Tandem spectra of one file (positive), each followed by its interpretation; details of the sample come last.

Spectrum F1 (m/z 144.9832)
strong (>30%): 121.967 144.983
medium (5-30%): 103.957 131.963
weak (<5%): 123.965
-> Probably not a sample metabolite as such: chromium adduct ion, CrC2H7NO3+. A better scan would help confirm this. RT = 11.3 min

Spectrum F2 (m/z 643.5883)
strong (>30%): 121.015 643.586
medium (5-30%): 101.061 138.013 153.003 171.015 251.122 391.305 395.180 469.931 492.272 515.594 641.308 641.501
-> Unassigned. RT = 11.3 min

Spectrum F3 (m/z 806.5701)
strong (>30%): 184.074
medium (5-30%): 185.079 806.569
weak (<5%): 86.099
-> C46H81NO8P+; most likely C46H80NO8P as [M+H]+. No structure assigned. Likely class: Glycerophospholipids. RT = 11.3 min

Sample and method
Mass spectrometer: maXis 4G
Run type: blank
Title: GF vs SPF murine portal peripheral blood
